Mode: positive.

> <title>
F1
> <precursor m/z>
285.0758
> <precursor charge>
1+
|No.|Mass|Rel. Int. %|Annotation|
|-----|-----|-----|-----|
|1|242.0571|16|C14H10O4+•|
|2|270.0523|25|C15H10O5+•|
|3|275.2328|2||
|4|285.0755|100|C16H13O5+ precursor|
ID: C16H13O5+; most likely C16H12O5 as [M+H]+. No structure assigned. Estimated probability 0.73. Retention time: 13.7 min.
Possible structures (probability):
- 2-(3-hydroxy-4-methoxyphenyl)chromenylium-5,7-diol, COc1ccc(-c2ccc3c(O)cc(O)cc3[o+]2)cc1O as [M]+ 0.13
- biochanin A, COc1ccc(-c2coc3cc(O)cc(O)c3c2=O)cc1 as [M+H]+ 0.05
- Acacetin, COc1ccc(-c2cc(=O)c3c(O)cc(O)cc3o2)cc1 as [M+H]+ 0.05
- something else 0.77

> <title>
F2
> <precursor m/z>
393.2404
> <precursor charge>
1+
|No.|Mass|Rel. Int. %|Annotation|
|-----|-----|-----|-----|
|1|81.0698|9|C6H9+|
|2|85.1009|6|C6H13+|
|3|95.0849|16|C7H11+|
|4|96.9212|5||
|5|98.9836|42|H4O4P+|
|6|103.9482|6||
|7|104.1178|6||
|8|109.1010|8|C8H13+|
|9|127.8698|6||
|10|155.0099|100|C3H8O5P+|
|11|320.2588|8||
ID: Composition C19H38O6P+; not identified further. Likely class: Glycerophospholipids. Estimated probability 0.99. Retention time: 13.7 min.

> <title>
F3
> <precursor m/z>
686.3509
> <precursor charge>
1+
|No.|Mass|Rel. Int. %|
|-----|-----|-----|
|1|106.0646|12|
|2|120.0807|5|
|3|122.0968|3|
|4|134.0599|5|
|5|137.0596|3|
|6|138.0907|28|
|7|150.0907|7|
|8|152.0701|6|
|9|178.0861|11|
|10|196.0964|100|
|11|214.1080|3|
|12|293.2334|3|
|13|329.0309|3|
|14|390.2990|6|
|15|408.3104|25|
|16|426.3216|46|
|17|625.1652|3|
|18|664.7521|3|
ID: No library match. No formula scored well. Small ions: 152.0701 C8H10NO2+, 150.0907 C9H12NO+, 138.0907 C8H12NO+, 106.0646 C7H8N+. Retention time: 13.8 min.

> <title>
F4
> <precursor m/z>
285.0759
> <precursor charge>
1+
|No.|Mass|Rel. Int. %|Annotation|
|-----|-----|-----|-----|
|1|128.0673|1||
|2|242.0570|18|C14H10O4+•|
|3|267.0663|3||
|4|270.0522|24|C15H10O5+•|
|5|285.0755|100|C16H13O5+ precursor|
ID: [M+H]+ of C16H12O5; a weak lead is Acacetin, COc1ccc(-c2cc(=O)c3c(O)cc(O)cc3o2)cc1 or something close to it. Estimated probability 0.54. Retention time: 13.9 min.
Possible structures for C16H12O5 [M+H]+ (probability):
- Acacetin, COc1ccc(-c2cc(=O)c3c(O)cc(O)cc3o2)cc1 0.21
- Genkwanin, COc1cc(O)c2c(=O)cc(-c3ccc(O)cc3)oc2c1 0.08
- something else 0.71

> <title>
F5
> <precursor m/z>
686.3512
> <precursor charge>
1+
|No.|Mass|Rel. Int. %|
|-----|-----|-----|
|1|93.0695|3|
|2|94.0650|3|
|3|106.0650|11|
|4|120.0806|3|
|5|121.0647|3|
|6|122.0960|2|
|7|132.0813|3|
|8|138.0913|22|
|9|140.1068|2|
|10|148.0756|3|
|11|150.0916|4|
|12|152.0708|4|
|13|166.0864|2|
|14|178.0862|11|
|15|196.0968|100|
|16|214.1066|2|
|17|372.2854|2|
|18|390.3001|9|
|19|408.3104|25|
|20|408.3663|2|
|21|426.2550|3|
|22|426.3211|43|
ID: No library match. No formula scored well. Small ions: 138.0913 C8H12NO+, 106.0650 C7H8N+. Retention time: 13.9 min.

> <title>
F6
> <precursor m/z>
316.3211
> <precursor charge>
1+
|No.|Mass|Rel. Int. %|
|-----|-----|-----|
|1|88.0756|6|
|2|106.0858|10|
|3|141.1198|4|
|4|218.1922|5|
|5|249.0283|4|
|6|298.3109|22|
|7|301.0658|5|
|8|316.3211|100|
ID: Composition C19H42NO2+; not identified further. Retention time: 13.9 min.

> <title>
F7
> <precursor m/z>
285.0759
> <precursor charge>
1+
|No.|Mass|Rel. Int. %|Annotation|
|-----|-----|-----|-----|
|1|95.0853|2||
|2|233.9005|2||
|3|235.9842|1||
|4|242.0572|16|C14H10O4+•|
|5|270.0522|23|C15H10O5+•|
|6|285.0756|100|C16H13O5+ precursor|
ID: [M+H]+ of C16H12O5; a weak lead is Acacetin, COc1ccc(-c2cc(=O)c3c(O)cc(O)cc3o2)cc1 or something close to it. Estimated probability 0.53. Retention time: 13.9 min.
Possible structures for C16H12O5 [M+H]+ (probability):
- Acacetin, COc1ccc(-c2cc(=O)c3c(O)cc(O)cc3o2)cc1 0.21
- Genkwanin, COc1cc(O)c2c(=O)cc(-c3ccc(O)cc3)oc2c1 0.08
- something else 0.71

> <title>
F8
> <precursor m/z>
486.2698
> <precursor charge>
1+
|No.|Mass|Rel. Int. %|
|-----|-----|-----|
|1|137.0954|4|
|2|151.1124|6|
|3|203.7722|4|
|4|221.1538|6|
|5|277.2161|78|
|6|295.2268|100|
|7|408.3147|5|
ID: C24H40NO9+; most likely C24H36O9 as [M+NH4]+. No structure assigned. Retention time: 14.0 min.

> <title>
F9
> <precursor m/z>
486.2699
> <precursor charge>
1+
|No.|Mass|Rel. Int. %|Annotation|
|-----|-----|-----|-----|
|1|93.0693|6|C7H9+|
|2|95.0852|5|C7H11+|
|3|109.1005|10|C8H13+|
|4|121.1008|14|C9H13+|
|5|123.1167|6|C9H15+|
|6|125.0955|8|C8H13O+|
|7|133.1001|6|C10H13+|
|8|135.1160|9|C10H15+|
|9|137.0957|16|C9H13O+|
|10|139.1114|9|C9H15O+|
|11|147.1162|6|C11H15+|
|12|149.1328|6|C11H17+|
|13|151.1108|7|C10H15O+|
|14|165.1271|6|C11H17O+|
|15|181.1223|6|C11H17O2+|
|16|185.1328|6|C14H17+|
|17|221.1530|6|C14H21O2+|
|18|241.1930|7||
|19|249.2214|21|C17H29O+|
|20|259.2056|8|C18H27O+|
|21|277.2160|100|C18H29O2+|
|22|295.2263|61|C18H31O3+|
ID: Best ion formula, uncertain: C24H40NO9+. This scan alone may not settle the call. Estimated probability 0.78. Retention time: 14.1 min.

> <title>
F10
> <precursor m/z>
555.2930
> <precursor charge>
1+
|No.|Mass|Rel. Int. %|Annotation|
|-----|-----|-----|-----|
|1|81.0692|10|C6H9+|
|2|83.0854|7|C6H11+|
|3|95.0855|9|C7H11+|
|4|98.9838|18|H4O4P+|
|5|100.8843|6||
|6|109.1004|11|C8H13+|
|7|155.0099|100|C3H8O5P+|
|8|286.8439|7||
|9|313.2737|61||
|10|325.9420|7||
|11|340.0186|7||
|12|523.3538|8||
ID: Probably LPI 16:0, C25H49O12P, as [M+H-H2O]+. Estimated probability 0.79. Retention time: 14.1 min.

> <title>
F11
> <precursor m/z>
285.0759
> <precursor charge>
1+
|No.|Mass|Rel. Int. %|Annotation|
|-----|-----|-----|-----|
|1|91.0231|1||
|2|233.9005|2||
|3|242.0570|16|C14H10O4+•|
|4|270.0518|20|C15H10O5+•|
|5|285.0753|100|C16H13O5+ precursor|
ID: [M+H]+ of C16H12O5; a weak lead is Acacetin, COc1ccc(-c2cc(=O)c3c(O)cc(O)cc3o2)cc1 or something close to it. Estimated probability 0.54. Retention time: 14.2 min.
Possible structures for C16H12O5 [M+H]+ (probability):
- Acacetin, COc1ccc(-c2cc(=O)c3c(O)cc(O)cc3o2)cc1 0.21
- Genkwanin, COc1cc(O)c2c(=O)cc(-c3ccc(O)cc3)oc2c1 0.08
- something else 0.71

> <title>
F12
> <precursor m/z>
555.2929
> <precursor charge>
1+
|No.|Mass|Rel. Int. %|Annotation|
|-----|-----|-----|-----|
|1|81.0336|2||
|2|81.0698|4||
|3|83.0854|4|C6H11+|
|4|85.1010|5|C6H13+|
|5|95.0854|9|C7H11+|
|6|97.1010|2||
|7|98.9840|15|H4O4P+|
|8|109.0282|3||
|9|109.1010|6|C8H13+|
|10|123.1168|3||
|11|137.1329|2||
|12|155.0103|100|C3H8O5P+|
|13|221.2261|1||
|14|239.2373|4||
|15|243.0265|3||
|16|257.2473|1||
|17|313.2736|54|C19H37O3+|
|18|313.3158|1||
|19|317.0642|2||
ID: Probably LPI 16:0, C25H49O12P, as [M+H-H2O]+. Estimated probability 0.82. Retention time: 14.2 min.

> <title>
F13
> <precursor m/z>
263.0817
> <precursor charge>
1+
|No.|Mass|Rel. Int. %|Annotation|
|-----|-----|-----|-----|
|1|81.0693|6||
|2|95.0001|6||
|3|121.0193|8||
|4|121.0279|60|C7H5O2+|
|5|149.0593|64||
|6|161.0594|7||
|7|161.0961|11||
|8|161.8330|6||
|9|189.0914|9||
|10|191.1424|7||
|11|219.0910|15|C15H11N2+ loss of CO2|
|12|235.0857|31|C15H11N2O+ loss of CO|
|13|263.0814|100|C16H11N2O2+ precursor|
ID: C16H11N2O2+; most likely C16H10N2O2 as [M+H]+. No structure assigned. Estimated probability 0.70. Retention time: 14.2 min.

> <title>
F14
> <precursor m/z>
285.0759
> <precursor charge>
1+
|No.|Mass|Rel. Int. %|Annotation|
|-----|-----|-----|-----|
|1|132.0896|2||
|2|242.0569|13|C14H10O4+•|
|3|267.0640|2|C16H11O4+ loss of H2O|
|4|270.0519|23|C15H10O5+•|
|5|285.0754|100|C16H13O5+ precursor|
ID: [M+H]+ of C16H12O5; a weak lead is Acacetin, COc1ccc(-c2cc(=O)c3c(O)cc(O)cc3o2)cc1 or something close to it. Estimated probability 0.54. Retention time: 14.2 min.
Possible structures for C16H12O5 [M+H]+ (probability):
- Acacetin, COc1ccc(-c2cc(=O)c3c(O)cc(O)cc3o2)cc1 0.21
- Genkwanin, COc1cc(O)c2c(=O)cc(-c3ccc(O)cc3)oc2c1 0.08
- something else 0.71

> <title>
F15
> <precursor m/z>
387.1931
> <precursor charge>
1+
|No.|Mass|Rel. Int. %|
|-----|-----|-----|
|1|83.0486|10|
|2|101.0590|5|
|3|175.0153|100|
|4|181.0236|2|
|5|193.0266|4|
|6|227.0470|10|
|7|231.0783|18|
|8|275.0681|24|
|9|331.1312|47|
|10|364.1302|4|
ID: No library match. No formula scored well. Small ions: 101.0590 C5H9O2+, 83.0486 C5H7O+. Retention time: 14.2 min.

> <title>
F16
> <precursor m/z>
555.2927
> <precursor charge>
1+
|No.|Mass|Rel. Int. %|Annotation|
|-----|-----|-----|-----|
|1|81.0333|2||
|2|81.0697|3||
|3|83.0854|3||
|4|85.1010|5|C6H13+|
|5|95.0854|9|C7H11+|
|6|97.1010|3||
|7|98.9840|14|H4O4P+|
|8|109.0281|2||
|9|109.1010|6|C8H13+|
|10|123.1168|3||
|11|137.1322|1||
|12|151.1477|1||
|13|155.0103|100|C3H8O5P+|
|14|239.2367|4||
|15|243.0263|2||
|16|257.2481|1||
|17|313.2305|1||
|18|313.2737|52||
|19|317.0638|2||
ID: Probably LPI 16:0, C25H49O12P, as [M+H-H2O]+. Estimated probability 0.82. Retention time: 14.3 min.

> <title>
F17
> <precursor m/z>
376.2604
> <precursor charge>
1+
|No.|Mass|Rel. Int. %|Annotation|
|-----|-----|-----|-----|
|1|126.0547|1||
|2|208.1441|1||
|3|209.1283|16|C11H17N2O2+|
|4|210.1123|2|C11H16NO3+|
|5|218.1286|4|C12H16N3O+|
|6|219.1126|2|C12H15N2O2+|
|7|274.1913|1||
|8|275.1751|8|C16H23N2O2+ (*c1cc(NC(=O)C(C)(C)C)cc(NC(=O)C(C)(C)C)c1)|
|9|292.2017|23|C16H26N3O2+ (*Nc1cc(NC(=O)C(C)(C)C)cc(NC(=O)C(C)(C)C)c1)|
|10|293.1856|25|C16H25N2O3+ loss of C5H9N|
|11|302.1861|51|C17H24N3O2+ loss of C4H10O|
|12|343.2242|1||
|13|358.2484|4|C21H32N3O2+ loss of H2O|
|14|376.2590|100|C21H34N3O3+ precursor|
ID: Likely CC(C)(C)C(=O)Nc1cc(NC(=O)C(C)(C)C)cc(NC(=O)C(C)(C)C)c1 (C21H33N3O3, [M+H]+). Estimated probability 0.75. Retention time: 14.3 min.
Possible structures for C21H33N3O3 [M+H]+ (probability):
- CC(C)(C)C(=O)Nc1cc(NC(=O)C(C)(C)C)cc(NC(=O)C(C)(C)C)c1 0.75
- something else 0.25

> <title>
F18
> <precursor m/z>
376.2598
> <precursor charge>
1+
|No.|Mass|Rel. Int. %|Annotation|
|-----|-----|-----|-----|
|1|126.0544|1||
|2|208.1442|1||
|3|209.1284|14|C11H17N2O2+|
|4|210.1123|2|C11H16NO3+|
|5|218.1287|4|C12H16N3O+|
|6|219.1129|2|C12H15N2O2+|
|7|274.1914|1||
|8|275.1756|8||
|9|292.2020|24|C18H28O3+•|
|10|293.1859|24|C16H25N2O3+ loss of C5H9N|
|11|302.1558|1||
|12|302.1863|48|C19H26O3+•|
|13|343.2260|1||
|14|358.2490|4||
|15|376.2594|100|C21H34N3O3+ precursor|
ID: Likely CC(C)(C)C(=O)Nc1cc(NC(=O)C(C)(C)C)cc(NC(=O)C(C)(C)C)c1 (C21H33N3O3, [M+H]+). Estimated probability 0.75. Retention time: 14.3 min.
Possible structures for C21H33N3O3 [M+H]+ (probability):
- CC(C)(C)C(=O)Nc1cc(NC(=O)C(C)(C)C)cc(NC(=O)C(C)(C)C)c1 0.75
- something else 0.25

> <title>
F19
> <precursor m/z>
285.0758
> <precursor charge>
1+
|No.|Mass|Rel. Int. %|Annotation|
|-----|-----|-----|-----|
|1|109.1015|1||
|2|113.0953|1||
|3|242.0570|15|C14H10O4+•|
|4|267.0659|3||
|5|270.0521|22|C15H10O5+•|
|6|285.0754|100|C16H13O5+ precursor|
ID: [M+H]+ of C16H12O5; a weak lead is Acacetin, COc1ccc(-c2cc(=O)c3c(O)cc(O)cc3o2)cc1 or something close to it. Estimated probability 0.54. Retention time: 14.3 min.
Possible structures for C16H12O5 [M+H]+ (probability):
- Acacetin, COc1ccc(-c2cc(=O)c3c(O)cc(O)cc3o2)cc1 0.21
- Genkwanin, COc1cc(O)c2c(=O)cc(-c3ccc(O)cc3)oc2c1 0.08
- something else 0.71

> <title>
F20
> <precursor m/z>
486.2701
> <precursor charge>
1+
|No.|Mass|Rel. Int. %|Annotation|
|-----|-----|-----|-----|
|1|93.0697|11|C7H9+|
|2|95.0850|10|C7H11+|
|3|109.1005|11|C8H13+|
|4|111.1163|18|C8H15+|
|5|119.0851|15|C9H11+|
|6|121.1006|33|C9H13+|
|7|123.0799|7|C8H11O+|
|8|135.1160|10|C10H15+|
|9|137.0956|22|C9H13O+|
|10|139.1112|43|C9H15O+|
|11|147.1161|11|C11H15+|
|12|149.1324|7|C11H17+|
|13|161.1322|10|C12H17+|
|14|165.0906|10|C10H13O2+|
|15|165.1271|10|C11H17O+|
|16|179.1425|7|C12H19O+|
|17|231.2104|13|C17H27+|
|18|241.1940|14|C18H25+|
|19|249.2209|28|C17H29O+|
|20|259.2052|18|C18H27O+|
|21|277.2161|100|C18H29O2+|
|22|295.2263|15|C18H31O3+|
ID: Best ion formula, uncertain: C24H40NO9+. This scan alone may not settle the call. Estimated probability 0.78. Retention time: 14.3 min.

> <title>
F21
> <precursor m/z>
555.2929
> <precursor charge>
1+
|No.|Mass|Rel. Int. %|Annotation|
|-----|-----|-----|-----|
|1|81.0333|3||
|2|81.0696|5|C6H9+|
|3|83.0854|3||
|4|85.1009|6|C6H13+|
|5|95.0853|8|C7H11+|
|6|97.1010|2||
|7|98.9840|14|H4O4P+|
|8|109.0284|3||
|9|109.1009|6|C8H13+|
|10|111.1172|1||
|11|123.1167|4||
|12|137.1315|1||
|13|155.0103|100|C3H8O5P+|
|14|239.2374|3||
|15|243.0255|2||
|16|257.2475|2||
|17|286.8132|1||
|18|313.2737|53||
|19|317.0640|2||
|20|349.3850|1||
ID: Probably LPI 16:0, C25H49O12P, as [M+H-H2O]+. Estimated probability 0.82. Retention time: 14.4 min.

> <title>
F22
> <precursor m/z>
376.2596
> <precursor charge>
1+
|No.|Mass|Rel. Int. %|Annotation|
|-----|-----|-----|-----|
|1|125.0704|1||
|2|208.1442|1||
|3|209.1281|14|C11H17N2O2+|
|4|210.1121|2|C11H16NO3+|
|5|218.1283|4|C12H16N3O+|
|6|219.1125|1||
|7|228.1124|1||
|8|274.1906|1||
|9|275.1748|8|C16H23N2O2+ (*c1cc(NC(=O)C(C)(C)C)cc(NC(=O)C(C)(C)C)c1)|
|10|292.2018|21|C16H26N3O2+ (*Nc1cc(NC(=O)C(C)(C)C)cc(NC(=O)C(C)(C)C)c1)|
|11|293.1857|24|C16H25N2O3+ loss of C5H9N|
|12|302.1861|46|C17H24N3O2+ loss of C4H10O|
|13|302.2435|1||
|14|332.7603|1||
|15|343.2244|1||
|16|358.2487|4|C21H32N3O2+ loss of H2O|
|17|376.2592|100|C21H34N3O3+ precursor|
ID: Likely CC(C)(C)C(=O)Nc1cc(NC(=O)C(C)(C)C)cc(NC(=O)C(C)(C)C)c1 (C21H33N3O3, [M+H]+). Estimated probability 0.75. Retention time: 14.4 min.
Possible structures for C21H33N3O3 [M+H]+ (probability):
- CC(C)(C)C(=O)Nc1cc(NC(=O)C(C)(C)C)cc(NC(=O)C(C)(C)C)c1 0.75
- something else 0.25

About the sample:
Organism or sample type: Sorghum bicolor
Acquired on: Orbitrap Fusion
Method: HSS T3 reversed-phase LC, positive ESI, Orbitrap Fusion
Strain: accession PI29
Material: root
Data set: Sorghum Root Metabolomics
Tags: Sorghum, root, plant
Accession: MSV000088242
